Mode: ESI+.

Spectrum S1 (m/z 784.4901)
1) 73.0651 = 3
2) 87.0442 = 19 "C4H7O2+"
3) 89.0598 = 100 "C4H9O2+ from *CCOCCO"
4) 90.0631 = 3
5) 117.0911 = 2
6) 131.0704 = 5 "C6H11O3+"
7) 133.0859 = 53 "C6H13O3+ from *CCOCCOCCO"
8) 134.0892 = 3
9) 175.0968 = 3
10) 177.1122 = 13 "C8H17O4+ from *CCOCCOCCOCCO"
Annotation: Likely HO-PEG17-OH, OCCOCCOCCOCCOCCOCCOCCOCCOCCOCCOCCOCCOCCOCCOCCOCCOCCO (C34H70O18, [M+NH4]+). Class: Organooxygen compounds. Confidence 0.87. Elutes at 2.3 min.
Chance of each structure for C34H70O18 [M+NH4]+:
- HO-PEG17-OH, OCCOCCOCCOCCOCCOCCOCCOCCOCCOCCOCCOCCOCCOCCOCCOCCOCCO (87%)
- something else (13%)

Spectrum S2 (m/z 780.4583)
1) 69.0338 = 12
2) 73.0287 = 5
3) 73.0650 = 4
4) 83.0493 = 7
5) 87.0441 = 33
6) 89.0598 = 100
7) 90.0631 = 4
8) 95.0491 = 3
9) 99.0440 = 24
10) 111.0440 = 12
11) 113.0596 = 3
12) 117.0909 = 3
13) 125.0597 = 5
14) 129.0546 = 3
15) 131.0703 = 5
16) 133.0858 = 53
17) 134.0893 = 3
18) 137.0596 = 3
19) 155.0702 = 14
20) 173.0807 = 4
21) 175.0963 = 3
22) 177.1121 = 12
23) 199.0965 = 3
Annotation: Small ions: 89.0598 C4H9O2+, 87.0441 C4H7O2+, 69.0338 C4H5O+. Possible markers: 89.0598 (polyethylene glycol unit). Elutes at 2.2 min.

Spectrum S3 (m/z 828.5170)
1) 73.0651 = 3
2) 87.0442 = 20 "C4H7O2+"
3) 89.0598 = 100 "C4H9O2+ from *CCOCCO"
4) 90.0630 = 4
5) 117.0910 = 3
6) 131.0703 = 5 "C6H11O3+"
7) 133.0859 = 52 "C6H13O3+ from *CCOCCOCCO"
8) 134.0892 = 3
9) 175.0966 = 3
10) 177.1122 = 12 "C8H17O4+ from *CCOCCOCCOCCO"
Annotation: Likely OCCOCCOCCOCCOCCOCCOCCOCCOCCOCCOCCOCCOCCOCCOCCOCCOCCOCCO (C36H74O19, [M+NH4]+). Class: Organooxygen compounds. Confidence 0.70. Elutes at 2.3 min.
Chance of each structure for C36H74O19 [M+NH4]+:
- OCCOCCOCCOCCOCCOCCOCCOCCOCCOCCOCCOCCOCCOCCOCCOCCOCCOCCO (70%)
- something else (30%)

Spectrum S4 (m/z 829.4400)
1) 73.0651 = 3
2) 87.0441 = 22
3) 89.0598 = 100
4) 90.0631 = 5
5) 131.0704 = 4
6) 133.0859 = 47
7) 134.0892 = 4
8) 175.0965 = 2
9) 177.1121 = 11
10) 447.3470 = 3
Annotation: Small ions: 89.0598 C4H9O2+, 87.0441 C4H7O2+. Possible markers: 89.0598 (polyethylene glycol unit). Elutes at 2.3 min.

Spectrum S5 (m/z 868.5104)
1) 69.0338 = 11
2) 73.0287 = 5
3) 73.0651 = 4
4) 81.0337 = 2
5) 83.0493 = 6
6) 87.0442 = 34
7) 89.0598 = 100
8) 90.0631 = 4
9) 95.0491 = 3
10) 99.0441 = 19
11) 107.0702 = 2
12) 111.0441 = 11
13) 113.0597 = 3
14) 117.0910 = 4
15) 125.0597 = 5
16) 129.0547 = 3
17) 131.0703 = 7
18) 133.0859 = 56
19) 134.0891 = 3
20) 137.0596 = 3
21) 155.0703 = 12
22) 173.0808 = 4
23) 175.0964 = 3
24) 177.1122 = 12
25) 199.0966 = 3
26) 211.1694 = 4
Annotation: Small ions: 89.0598 C4H9O2+, 87.0442 C4H7O2+, 69.0338 C4H5O+. Possible markers: 89.0598 (polyethylene glycol unit). Elutes at 2.3 min.

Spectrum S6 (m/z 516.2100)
1) 76.0218 = 9 "C2H6NS+"
2) 81.0700 = 5 "C6H9+"
3) 85.0649 = 6 "C5H9O+"
4) 95.0855 = 5 "C7H11+"
5) 107.0855 = 5 "C8H11+"
6) 111.0804 = 8 "C7H11O+"
7) 122.0270 = 100 "C3H8NO2S+"
8) 131.0855 = 5 "C10H11+"
9) 133.1010 = 8 "C10H13+"
10) 145.1012 = 12 "C11H13+"
11) 147.1167 = 9 "C11H15+"
12) 157.1012 = 11 "C12H13+"
13) 159.1169 = 18 "C12H15+"
14) 173.1324 = 4 "C13H17+"
15) 183.1167 = 7 "C14H15+"
16) 185.1326 = 5 "C14H17+"
17) 209.1321 = 8 "C16H17+"
18) 223.1481 = 6 "C17H19+"
19) 253.1948 = 5 "C19H25+"
20) 255.2103 = 6 "C19H27+"
21) 279.2102 = 24 "C21H27+"
22) 280.2135 = 6
23) 297.2206 = 29 "C21H29O+"
24) 298.2237 = 7
25) 395.1886 = 25 "C21H31O5S+"
26) 396.1918 = 6
27) 499.1815 = 14 "C24H35O7S2+ loss of NH3"
28) 516.2074 = 5 "precursor"
Annotation: Likely formula C24H37NO7S2 ([M+H]+, ion C24H38NO7S2+). Confidence 0.71. Elutes at 2.4 min.
Chance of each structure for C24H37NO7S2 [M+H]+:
- CC(=O)C1C(SCC(N)C(=O)O)CC2C3CC=C4CC(OS(=O)(=O)O)CCC4(C)C3CCC21C (in silico) (15%)
- something else (85%)

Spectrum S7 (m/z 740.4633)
1) 73.0650 = 2
2) 87.0442 = 18 "C4H7O2+"
3) 89.0598 = 100 "C4H9O2+ from *CCOCCO"
4) 90.0630 = 3
5) 131.0703 = 5 "C6H11O3+"
6) 133.0859 = 55 "C6H13O3+ from *CCOCCOCCO"
7) 134.0892 = 3
8) 175.0964 = 3
9) 177.1121 = 14 "C8H17O4+ from *CCOCCOCCOCCO"
10) 221.1383 = 2
Annotation: Likely HO-PEG16-OH, OCCOCCOCCOCCOCCOCCOCCOCCOCCOCCOCCOCCOCCOCCOCCOCCO (C32H66O17, [M+NH4]+). Class: Organooxygen compounds. Confidence 0.84. Elutes at 2.2 min.
Chance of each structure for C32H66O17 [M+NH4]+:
- HO-PEG16-OH, OCCOCCOCCOCCOCCOCCOCCOCCOCCOCCOCCOCCOCCOCCOCCOCCO (84%)
- something else (16%)

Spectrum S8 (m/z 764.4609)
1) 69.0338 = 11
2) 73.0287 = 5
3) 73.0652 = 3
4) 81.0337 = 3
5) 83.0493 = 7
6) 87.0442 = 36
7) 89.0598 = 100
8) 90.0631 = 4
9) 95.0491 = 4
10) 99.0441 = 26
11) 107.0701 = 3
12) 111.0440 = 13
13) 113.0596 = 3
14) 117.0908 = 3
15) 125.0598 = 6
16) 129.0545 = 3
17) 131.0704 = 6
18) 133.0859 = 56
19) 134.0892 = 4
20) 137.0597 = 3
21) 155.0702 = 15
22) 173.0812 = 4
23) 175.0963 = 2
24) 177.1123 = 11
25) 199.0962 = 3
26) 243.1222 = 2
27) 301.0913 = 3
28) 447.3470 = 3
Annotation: Small ions: 89.0598 C4H9O2+, 87.0442 C4H7O2+, 69.0338 C4H5O+. Possible markers: 89.0598 (polyethylene glycol unit). Elutes at 2.2 min.

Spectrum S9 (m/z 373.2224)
1) 69.0702 = 8 "C5H9+"
2) 72.0811 = 6
3) 81.0700 = 7 "C6H9+"
4) 83.0493 = 7 "C5H7O+"
5) 85.0285 = 15 "C4H5O2+"
6) 95.0856 = 19 "C7H11+"
7) 97.0285 = 6 "C5H5O2+"
8) 107.0855 = 10 "C8H11+"
9) 109.1012 = 77 "C8H13+"
10) 110.1045 = 6
11) 114.0914 = 8
12) 119.0855 = 37 "C9H11+"
13) 121.1012 = 12 "C9H13+"
14) 123.0804 = 10 "C8H11O+"
15) 123.1168 = 5 "C9H15+"
16) 133.1011 = 21 "C10H13+"
17) 135.1168 = 100 "C10H15+"
18) 136.1202 = 11
19) 137.0961 = 15 "C9H13O+"
20) 149.1325 = 8 "C11H17+"
21) 151.1118 = 7 "C10H15O+"
22) 151.1481 = 12 "C11H19+"
23) 175.1482 = 58 "C13H19+"
24) 176.1515 = 8
25) 193.1587 = 64 "C13H21O+"
26) 194.1621 = 9
27) 211.1692 = 83 "C13H23O2+"
28) 212.1726 = 11
Annotation: Likely formula C19H32O7 ([M+H]+, ion C19H33O7+). Confidence 0.98. Elutes at 2.3 min.
Chance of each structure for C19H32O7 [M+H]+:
- CC1=CC(=O)CC(C)(C)C1CCC(C)OC1OC(CO)C(O)C(O)C1O (12%)
- something else (88%)

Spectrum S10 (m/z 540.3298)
1) 72.0811 = 4
2) 84.0809 = 57 "C5H10N+"
3) 85.0649 = 3
4) 86.0965 = 6 "C5H12N+"
5) 87.0442 = 6 "C4H7O2+"
6) 89.0598 = 29 "C4H9O2+"
7) 107.0856 = 3
8) 113.0596 = 4
9) 130.0863 = 100 "C6H12NO2+"
10) 131.0903 = 5
11) 133.0859 = 13 "C6H13O3+"
12) 141.0181 = 3
13) 147.1129 = 6
14) 157.1012 = 3
15) 181.0496 = 18 "C9H9O4+"
16) 187.1079 = 4
17) 277.1944 = 3
18) 295.2055 = 8 "C21H27O+"
19) 297.2202 = 3
20) 313.2155 = 9 "C14H34O5P+"
21) 314.2191 = 3
22) 315.2316 = 3
23) 382.3106 = 10
24) 383.3136 = 3
25) 445.3426 = 66
26) 446.3458 = 21
27) 463.3533 = 8
28) 464.3549 = 3
Annotation: Tentatively the lipid LPS 19:0 (C25H50NO9P, [M+H]+). The call may need more than this one scan. Confidence 0.52. Elutes at 2.3 min.

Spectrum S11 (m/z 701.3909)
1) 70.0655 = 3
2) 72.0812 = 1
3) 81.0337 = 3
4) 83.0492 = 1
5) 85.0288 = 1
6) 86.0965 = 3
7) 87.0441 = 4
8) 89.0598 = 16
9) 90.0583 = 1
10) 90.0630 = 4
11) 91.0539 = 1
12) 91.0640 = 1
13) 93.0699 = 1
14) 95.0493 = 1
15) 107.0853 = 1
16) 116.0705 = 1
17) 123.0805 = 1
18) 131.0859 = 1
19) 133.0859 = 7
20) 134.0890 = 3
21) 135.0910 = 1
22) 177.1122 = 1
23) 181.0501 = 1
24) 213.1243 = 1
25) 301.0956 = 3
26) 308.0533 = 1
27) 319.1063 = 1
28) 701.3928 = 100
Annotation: Small ions: 116.0705 C5H10NO2+, 93.0699 C7H9+, 89.0598 C4H9O2+, 87.0441 C4H7O2+, 86.0965 C5H12N+, 81.0337 C5H5O+, 72.0812 C4H10N+, 70.0655 C4H8N+. Possible markers: 89.0598 (polyethylene glycol unit), 86.0965 (leucine or isoleucine immonium), 70.0655 (proline immonium). Elutes at 2.2 min.

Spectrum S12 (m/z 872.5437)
1) 73.0650 = 3
2) 87.0441 = 22 "C4H7O2+"
3) 89.0598 = 100 "C4H9O2+ from *CCOCCO"
4) 90.0631 = 3
5) 117.0909 = 2
6) 131.0703 = 5 "C6H11O3+"
7) 133.0859 = 54 "C6H13O3+ from *CCOCCOCCO"
8) 134.0893 = 2
9) 175.0966 = 3
10) 177.1121 = 12 "C8H17O4+ from *CCOCCOCCOCCO"
Annotation: Likely OCCOCCOCCOCCOCCOCCOCCOCCOCCOCCOCCOCCOCCOCCOCCOCCOCCOCCOCCO (C38H78O20, [M+NH4]+). Confidence 0.73. Elutes at 2.3 min.
Chance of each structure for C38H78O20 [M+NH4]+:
- OCCOCCOCCOCCOCCOCCOCCOCCOCCOCCOCCOCCOCCOCCOCCOCCOCCOCCOCCO (73%)
- something else (27%)

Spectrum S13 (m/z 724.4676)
1) 73.0651 = 3
2) 87.0441 = 18 "C4H7O2+"
3) 89.0597 = 100 "C4H9O2+"
4) 90.0630 = 5
5) 131.0702 = 5 "C6H11O3+"
6) 133.0858 = 56 "C6H13O3+"
7) 134.0892 = 3
8) 175.0966 = 2
9) 177.1121 = 12 "C8H17O4+"
10) 447.3474 = 2
Annotation: Ion formula probably C32H70NO16+. Confidence 0.59. Elutes at 2.2 min.
Chance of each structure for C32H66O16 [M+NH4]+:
- OCCOCCOCCOCCOCCOCCOCCOCCCCOCCOCCOCCOCCOCCOCCOCCO (in silico) (11%)
- CCOCCOCCOCCOCCOCCOCCOCCOCCOCCOCCOCCOCCOCCOCCOCCO (4%)
- something else (85%)

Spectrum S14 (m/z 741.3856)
1) 70.0655 = 5
2) 79.0544 = 5 "C6H7+"
3) 81.0335 = 7 "C5H5O+"
4) 83.0494 = 2
5) 86.0965 = 2
6) 87.0441 = 19 "C4H7O2+"
7) 89.0598 = 100 "C4H9O2+"
8) 90.0631 = 5
9) 95.0491 = 4 "C6H7O+"
10) 131.0706 = 2
11) 133.0859 = 48 "C6H13O3+"
12) 134.0895 = 4
13) 177.1118 = 14 "C8H17O4+"
14) 447.3472 = 2
15) 741.3889 = 36 "precursor"
Annotation: Likely formula C32H62O17 ([M+Na]+, ion C32H62NaO17+). This ion alone may not settle the call. Confidence 0.81. Elutes at 2.2 min.

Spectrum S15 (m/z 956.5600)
1) 69.0338 = 10 "C4H5O+"
2) 73.0287 = 5 "C3H5O2+"
3) 73.0651 = 4 "C4H9O+"
4) 81.0337 = 4
5) 83.0493 = 6 "C5H7O+"
6) 87.0441 = 37 "C4H7O2+"
7) 89.0598 = 100 "C4H9O2+"
8) 90.0630 = 3
9) 95.0493 = 4
10) 99.0440 = 16 "C5H7O2+"
11) 107.0703 = 3
12) 109.0648 = 2
13) 111.0441 = 11 "C6H7O2+"
14) 113.0595 = 4 "C6H9O2+"
15) 117.0909 = 4 "C6H13O2+"
16) 125.0596 = 4 "C7H9O2+"
17) 129.0547 = 3
18) 131.0702 = 7 "C6H11O3+"
19) 133.0859 = 58 "C6H13O3+"
20) 134.0894 = 3
21) 137.0598 = 3
22) 155.0703 = 12 "C8H11O3+"
23) 173.0807 = 3
24) 175.0968 = 3
25) 177.1121 = 12 "C8H17O4+"
26) 199.0968 = 3
27) 447.3472 = 3
Annotation: Ion formula probably C42H86NO22+. Confidence 0.56. Elutes at 2.4 min.
Chance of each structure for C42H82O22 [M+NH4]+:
- OCCOCCOCCOCCOCCOCCOCCOCCOCCOC1COC2C(OCCOCCOCCOCCOCCOCCOCCOCCOCCO)COC12 (in silico) (11%)
- something else (89%)

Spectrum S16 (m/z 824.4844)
1) 69.0338 = 11 "C4H5O+"
2) 73.0287 = 5 "C3H5O2+"
3) 73.0651 = 4 "C4H9O+"
4) 83.0493 = 5 "C5H7O+"
5) 87.0442 = 33 "C4H7O2+"
6) 89.0598 = 100 "C4H9O2+"
7) 90.0630 = 3
8) 95.0492 = 3
9) 99.0441 = 20 "C5H7O2+"
10) 111.0441 = 12 "C6H7O2+"
11) 113.0597 = 3
12) 117.0910 = 3
13) 125.0598 = 6 "C7H9O2+"
14) 129.0547 = 3
15) 131.0703 = 6 "C6H11O3+"
16) 133.0859 = 53 "C6H13O3+"
17) 134.0893 = 3
18) 137.0597 = 3
19) 155.0703 = 12 "C8H11O3+"
20) 173.0809 = 4
21) 175.0966 = 3
22) 177.1121 = 12 "C8H17O4+"
23) 199.0964 = 2
Annotation: Ion formula probably C36H74NO19+. Confidence 0.59. Elutes at 2.2 min.
Chance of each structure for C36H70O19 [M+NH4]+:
- OCCOCCOCCOCCOCCOCCOCCOCCOC1COC2C(OCCOCCOCCOCCOCCOCCOCCO)COC12 (in silico) (9%)
- OCCOCCOCCOCCOCCOCCOCCOCCOCCOC1COC2C(OCCOCCOCCOCCOCCOCCO)COC12 (in silico) (3%)
- something else (88%)

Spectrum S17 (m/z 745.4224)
1) 70.0655 = 9
2) 79.0545 = 11 "C6H7+"
3) 81.0337 = 18 "C5H5O+"
4) 81.0701 = 8 "C6H9+"
5) 83.0495 = 15 "C5H7O+"
6) 89.0598 = 26 "C4H9O2+"
7) 91.0538 = 7 "C7H7+"
8) 93.0699 = 5 "C7H9+"
9) 95.0492 = 11 "C6H7O+"
10) 95.0856 = 12 "C7H11+"
11) 105.0699 = 9 "C8H9+"
12) 107.0858 = 10 "C8H11+"
13) 109.1011 = 45 "C8H13+"
14) 119.0857 = 28 "C9H11+"
15) 121.1012 = 9 "C9H13+"
16) 131.0858 = 5 "C10H11+"
17) 133.0860 = 12 "C6H13O3+"
18) 133.1014 = 15 "C10H13+"
19) 135.1168 = 60 "C10H15+"
20) 136.1202 = 9
21) 137.0960 = 8 "C9H13O+"
22) 170.0604 = 9
23) 175.1483 = 35 "C13H19+"
24) 193.1585 = 43 "C13H21O+"
25) 194.1624 = 4
26) 211.1693 = 100 "C13H23O2+"
27) 212.1727 = 15
28) 745.4182 = 34 "precursor"
Annotation: [M+Na]+ of C32H66O17; best candidate, uncertain: HO-PEG16-OH, OCCOCCOCCOCCOCCOCCOCCOCCOCCOCCOCCOCCOCCOCCOCCOCCO. This scan alone may not settle the call. Confidence 0.54. Elutes at 2.3 min.
Chance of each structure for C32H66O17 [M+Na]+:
- HO-PEG16-OH, OCCOCCOCCOCCOCCOCCOCCOCCOCCOCCOCCOCCOCCOCCOCCOCCO (54%)
- CCOC(O)COCCOCCOCCOCCOCCOCCOCCOCCOCCOCCOCCOCCOCCOCCO (4%)
- something else (42%)

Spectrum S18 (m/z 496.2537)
1) 107.0491 = 100 "C7H7O+"
2) 108.0525 = 7
3) 121.0648 = 3
4) 133.0648 = 20 "C9H9O+"
5) 134.0682 = 2
6) 145.0648 = 2
7) 147.0804 = 10 "C10H11O+"
8) 161.0961 = 5 "C11H13O+"
9) 187.1117 = 24 "C13H15O+"
10) 188.1151 = 3
11) 281.1531 = 19
12) 282.1565 = 4
13) 299.1634 = 3
Annotation: Tentatively OCC1OC(OC(CCc2ccc(O)cc2)CC(O)CCc2ccc(O)cc2)C(O)C(O)C1O or a related isomer (C25H34O9, [M+NH4]+). Confidence 0.52. Elutes at 2.3 min.
Chance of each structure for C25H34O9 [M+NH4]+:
- OCC1OC(OC(CCc2ccc(O)cc2)CC(O)CCc2ccc(O)cc2)C(O)C(O)C1O (52%)
- OCC1OC(OC(CCc2ccc(O)cc2)C(O)CCCc2ccc(O)cc2)C(O)C(O)C1O (6%)
- something else (42%)

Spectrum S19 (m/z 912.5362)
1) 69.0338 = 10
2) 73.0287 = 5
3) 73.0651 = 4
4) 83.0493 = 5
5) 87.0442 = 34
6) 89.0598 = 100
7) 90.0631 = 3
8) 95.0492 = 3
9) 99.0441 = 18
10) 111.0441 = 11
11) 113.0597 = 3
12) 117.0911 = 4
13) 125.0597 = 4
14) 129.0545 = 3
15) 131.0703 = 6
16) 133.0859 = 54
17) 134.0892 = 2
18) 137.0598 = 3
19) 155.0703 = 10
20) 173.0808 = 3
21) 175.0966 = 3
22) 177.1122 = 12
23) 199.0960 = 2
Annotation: Small ions: 89.0598 C4H9O2+, 87.0442 C4H7O2+, 69.0338 C4H5O+. Possible markers: 89.0598 (polyethylene glycol unit). Elutes at 2.3 min.

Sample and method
Organism: Homo sapiens
MS platform: Q Exactive
Sample metadata: material: feces; extract: ethanol-water (9:1); time: day 9; method: C18 reverse phase, positive ESI, Q Exactive
